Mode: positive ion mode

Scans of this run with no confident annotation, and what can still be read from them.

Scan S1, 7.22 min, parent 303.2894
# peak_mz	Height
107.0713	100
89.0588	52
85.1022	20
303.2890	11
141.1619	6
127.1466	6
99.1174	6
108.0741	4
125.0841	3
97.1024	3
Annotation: Tentative composition C18H39O3+. This scan alone may not settle the call.

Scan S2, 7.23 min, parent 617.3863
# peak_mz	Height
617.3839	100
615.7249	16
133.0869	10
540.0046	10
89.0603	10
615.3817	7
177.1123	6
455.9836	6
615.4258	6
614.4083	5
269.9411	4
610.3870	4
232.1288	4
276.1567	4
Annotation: Tentative composition C30H58NaO11+. This spectrum alone may not be enough to confirm it.

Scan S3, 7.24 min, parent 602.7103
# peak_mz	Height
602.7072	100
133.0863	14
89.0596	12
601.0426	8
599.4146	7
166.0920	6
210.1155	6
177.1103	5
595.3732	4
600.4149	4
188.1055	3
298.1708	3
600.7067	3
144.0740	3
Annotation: Small ions: 133.0863 C6H13O3+, 89.0596 C4H9O2+. Possible markers: 133.0863 (polyethylene glycol unit), 89.0596 (polyethylene glycol unit).

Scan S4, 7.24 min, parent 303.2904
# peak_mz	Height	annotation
107.0705	100	C4H11O3+ (C14H28 lost)
89.0582	31
85.1018	17	C6H13+
99.1191	9
113.1337	7
83.0843	6
108.0730	6
291.1572	4
90.0630	3
Annotation: Tentative composition C18H39O3+. This scan alone may not settle the call.
Possible structures for C18H38O3 [M+H]+ (probability): 2-(2-tetradecoxyethoxy)ethanol, CCCCCCCCCCCCCCOCCOCCO 0.10 | 2-methoxy-3-tetradecoxypropan-1-ol, CCCCCCCCCCCCCCOCC(CO)OC 0.06 | 2-(2-tetradecan-4-yloxyethoxy)ethanol, CCCCCCCCCCC(CCC)OCCOCCO 0.05 | 2-(2-tetradecan-7-yloxyethoxy)ethanol, CCCCCCCC(CCCCCC)OCCOCCO 0.03 | 2-[2-(8-ethyldodecan-6-yloxy)ethoxy]ethanol, CCCCCC(CC(CC)CCCC)OCCOCCO 0.03 | not listed 0.73

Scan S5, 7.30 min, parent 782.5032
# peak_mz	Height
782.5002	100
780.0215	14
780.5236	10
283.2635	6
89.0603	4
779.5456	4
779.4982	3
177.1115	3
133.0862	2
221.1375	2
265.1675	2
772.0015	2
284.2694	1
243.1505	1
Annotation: Small ions: 133.0862 C6H13O3+, 89.0603 C4H9O2+. Possible markers: 133.0862 (polyethylene glycol unit), 89.0603 (polyethylene glycol unit).

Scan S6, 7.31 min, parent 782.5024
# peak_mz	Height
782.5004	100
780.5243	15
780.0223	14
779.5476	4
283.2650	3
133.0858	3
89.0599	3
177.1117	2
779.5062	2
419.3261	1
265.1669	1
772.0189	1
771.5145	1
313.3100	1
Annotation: Small ions: 133.0858 C6H13O3+, 89.0599 C4H9O2+. Possible markers: 133.0858 (polyethylene glycol unit), 89.0599 (polyethylene glycol unit).

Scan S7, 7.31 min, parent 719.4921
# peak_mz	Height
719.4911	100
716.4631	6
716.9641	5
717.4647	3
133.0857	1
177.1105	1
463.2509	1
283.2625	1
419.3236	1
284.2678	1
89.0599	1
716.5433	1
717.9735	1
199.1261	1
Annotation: Tentative composition C36H72NaO12+.

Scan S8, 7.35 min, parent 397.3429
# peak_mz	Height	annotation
131.0814	100	C5H11N2O2+
397.3425	93	C23H45N2O3+ (precursor)
114.0549	33	C5H8NO2+
132.0841	5
113.0713	5	C5H9N2O+
Annotation: Ion C23H45N2O3+, likely [M+H]+ of C23H44N2O3; structure open.
Possible structures for C23H44N2O3 [M+H]+ (probability): CCCCCCCCCCCCCCCCCC(=O)NCCN1CCOC1=O (in silico) 0.16 | not listed 0.84

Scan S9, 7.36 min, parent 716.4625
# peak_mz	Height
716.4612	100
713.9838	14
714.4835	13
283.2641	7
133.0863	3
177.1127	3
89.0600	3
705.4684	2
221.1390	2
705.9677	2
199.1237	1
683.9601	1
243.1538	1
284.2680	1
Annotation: Tentative composition C34H70NO12S+. This scan alone may not settle the call.

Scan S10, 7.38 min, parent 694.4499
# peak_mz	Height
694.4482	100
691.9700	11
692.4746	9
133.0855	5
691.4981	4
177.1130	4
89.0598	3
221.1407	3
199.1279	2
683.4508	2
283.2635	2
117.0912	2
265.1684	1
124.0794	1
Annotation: Small ions: 117.0912 C6H13O2+, 89.0598 C4H9O2+. Possible markers: 89.0598 (polyethylene glycol unit).

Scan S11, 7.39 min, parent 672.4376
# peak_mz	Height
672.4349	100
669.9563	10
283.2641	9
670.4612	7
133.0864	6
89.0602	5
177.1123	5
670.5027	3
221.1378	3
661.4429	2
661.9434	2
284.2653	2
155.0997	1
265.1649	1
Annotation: Small ions: 133.0864 C6H13O3+, 89.0602 C4H9O2+. Possible markers: 133.0864 (polyethylene glycol unit), 89.0602 (polyethylene glycol unit).

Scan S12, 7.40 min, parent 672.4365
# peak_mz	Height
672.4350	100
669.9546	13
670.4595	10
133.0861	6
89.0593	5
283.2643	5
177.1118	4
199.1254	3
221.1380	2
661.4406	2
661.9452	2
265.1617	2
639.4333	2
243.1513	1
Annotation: Small ions: 133.0861 C6H13O3+, 89.0593 C4H9O2+. Possible markers: 133.0861 (polyethylene glycol unit), 89.0593 (polyethylene glycol unit).

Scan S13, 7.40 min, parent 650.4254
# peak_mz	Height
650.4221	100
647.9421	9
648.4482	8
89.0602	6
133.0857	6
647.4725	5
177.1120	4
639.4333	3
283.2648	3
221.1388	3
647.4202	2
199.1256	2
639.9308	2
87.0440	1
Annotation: Small ions: 133.0857 C6H13O3+, 89.0602 C4H9O2+, 87.0440 C4H7O2+. Possible markers: 133.0857 (polyethylene glycol unit), 89.0602 (polyethylene glycol unit).

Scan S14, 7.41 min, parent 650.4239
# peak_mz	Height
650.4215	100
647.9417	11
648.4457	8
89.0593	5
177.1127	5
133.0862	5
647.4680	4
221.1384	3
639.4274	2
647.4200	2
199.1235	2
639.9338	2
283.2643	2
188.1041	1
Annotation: Small ions: 133.0862 C6H13O3+, 89.0593 C4H9O2+. Possible markers: 133.0862 (polyethylene glycol unit), 89.0593 (polyethylene glycol unit).

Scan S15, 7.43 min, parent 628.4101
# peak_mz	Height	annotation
628.4091	100	C30H62NO10S+ (precursor)
625.9294	7
626.4326	6
133.0855	5	C6H13O3+
89.0597	5	C4H9O2+
283.2638	5	C18H35O2+
177.1117	4	C8H17O4+
617.9167	2
221.1376	2	C10H21O5+
617.4151	2
243.1521	1
199.1264	1
265.1644	1	C12H25O6+
284.2671	1
Annotation: Tentative composition C30H62NO10S+. This scan alone may not settle the call.
Possible structures for C30H58O10S [M+NH4]+ (probability): CCCCCCCCC=CCCCCCCCCOCCOCCOCCOCCOCCOC(=O)CS(=O)(=O)O 0.27 | not listed 0.73

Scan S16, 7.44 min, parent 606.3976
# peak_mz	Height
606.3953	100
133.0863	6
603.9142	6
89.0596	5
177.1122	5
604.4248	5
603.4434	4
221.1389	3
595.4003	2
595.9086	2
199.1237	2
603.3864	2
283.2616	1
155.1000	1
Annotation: Small ions: 133.0863 C6H13O3+, 89.0596 C4H9O2+. Possible markers: 133.0863 (polyethylene glycol unit), 89.0596 (polyethylene glycol unit).

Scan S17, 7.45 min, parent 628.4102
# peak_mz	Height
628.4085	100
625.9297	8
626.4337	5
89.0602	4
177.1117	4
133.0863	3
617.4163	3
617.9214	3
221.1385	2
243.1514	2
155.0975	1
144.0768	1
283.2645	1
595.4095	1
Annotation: Tentative composition C30H62NO10S+. This scan alone may not settle the call.

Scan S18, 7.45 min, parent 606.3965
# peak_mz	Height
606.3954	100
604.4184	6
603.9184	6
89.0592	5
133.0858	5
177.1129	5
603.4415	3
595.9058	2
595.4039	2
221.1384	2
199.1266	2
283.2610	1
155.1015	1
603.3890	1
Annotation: Small ions: 133.0858 C6H13O3+, 89.0592 C4H9O2+. Possible markers: 133.0858 (polyethylene glycol unit), 89.0592 (polyethylene glycol unit).

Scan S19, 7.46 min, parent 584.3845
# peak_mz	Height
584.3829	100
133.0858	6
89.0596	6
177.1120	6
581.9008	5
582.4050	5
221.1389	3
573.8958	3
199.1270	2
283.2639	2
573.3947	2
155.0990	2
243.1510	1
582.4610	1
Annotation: Small ions: 133.0858 C6H13O3+, 89.0596 C4H9O2+. Possible markers: 133.0858 (polyethylene glycol unit), 89.0596 (polyethylene glycol unit).

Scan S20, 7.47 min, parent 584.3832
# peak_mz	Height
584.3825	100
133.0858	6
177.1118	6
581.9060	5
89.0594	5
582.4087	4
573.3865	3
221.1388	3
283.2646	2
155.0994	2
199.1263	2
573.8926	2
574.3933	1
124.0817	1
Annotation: Small ions: 133.0858 C6H13O3+, 89.0594 C4H9O2+. Possible markers: 133.0858 (polyethylene glycol unit), 89.0594 (polyethylene glycol unit).

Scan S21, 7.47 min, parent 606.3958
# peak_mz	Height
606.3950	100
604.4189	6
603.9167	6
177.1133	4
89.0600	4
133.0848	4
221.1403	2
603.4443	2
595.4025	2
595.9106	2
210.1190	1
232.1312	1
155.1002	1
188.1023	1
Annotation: Small ions: 89.0600 C4H9O2+. Possible markers: 89.0600 (polyethylene glycol unit).

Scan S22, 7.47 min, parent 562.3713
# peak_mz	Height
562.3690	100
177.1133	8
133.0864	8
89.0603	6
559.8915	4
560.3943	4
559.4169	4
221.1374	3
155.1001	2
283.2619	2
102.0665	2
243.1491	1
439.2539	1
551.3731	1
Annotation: Small ions: 133.0864 C6H13O3+, 89.0603 C4H9O2+. Possible markers: 133.0864 (polyethylene glycol unit), 89.0603 (polyethylene glycol unit).

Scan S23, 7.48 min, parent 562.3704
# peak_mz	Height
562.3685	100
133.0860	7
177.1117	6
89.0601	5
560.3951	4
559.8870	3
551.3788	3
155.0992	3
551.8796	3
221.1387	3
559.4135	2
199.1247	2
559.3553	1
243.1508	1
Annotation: Small ions: 133.0860 C6H13O3+, 89.0601 C4H9O2+. Possible markers: 133.0860 (polyethylene glycol unit), 89.0601 (polyethylene glycol unit).

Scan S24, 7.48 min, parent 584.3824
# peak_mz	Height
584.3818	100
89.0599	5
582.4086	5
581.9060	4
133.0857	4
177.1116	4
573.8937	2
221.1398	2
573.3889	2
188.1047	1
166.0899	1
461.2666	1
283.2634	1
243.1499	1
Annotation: Small ions: 133.0857 C6H13O3+, 89.0599 C4H9O2+. Possible markers: 133.0857 (polyethylene glycol unit), 89.0599 (polyethylene glycol unit).

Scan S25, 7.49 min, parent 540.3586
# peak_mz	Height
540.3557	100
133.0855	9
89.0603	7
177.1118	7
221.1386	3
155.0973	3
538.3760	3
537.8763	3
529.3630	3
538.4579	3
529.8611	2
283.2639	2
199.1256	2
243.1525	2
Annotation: Tentative composition C28H52NaO8+. The selected precursor is its M+1 isotope peak.

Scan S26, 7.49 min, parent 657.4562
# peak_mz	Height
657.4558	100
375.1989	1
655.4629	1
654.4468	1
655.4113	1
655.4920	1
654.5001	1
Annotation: Tentative composition C34H66NaO10+. This scan alone may not settle the call.

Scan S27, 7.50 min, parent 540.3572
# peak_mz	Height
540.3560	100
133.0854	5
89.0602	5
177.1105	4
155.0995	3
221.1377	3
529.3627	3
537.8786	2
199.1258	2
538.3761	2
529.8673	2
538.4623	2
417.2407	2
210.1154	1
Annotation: Small ions: 89.0602 C4H9O2+. Possible markers: 89.0602 (polyethylene glycol unit).

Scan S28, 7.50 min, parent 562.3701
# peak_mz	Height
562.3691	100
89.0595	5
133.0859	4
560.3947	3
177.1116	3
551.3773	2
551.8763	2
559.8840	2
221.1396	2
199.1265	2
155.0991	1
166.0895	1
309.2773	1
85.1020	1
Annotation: Small ions: 133.0859 C6H13O3+, 89.0595 C4H9O2+. Possible markers: 133.0859 (polyethylene glycol unit), 89.0595 (polyethylene glycol unit).

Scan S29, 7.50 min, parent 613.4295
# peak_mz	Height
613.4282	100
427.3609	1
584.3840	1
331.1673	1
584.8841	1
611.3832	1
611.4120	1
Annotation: Tentative composition C32H62NaO9+. This scan alone may not settle the call.
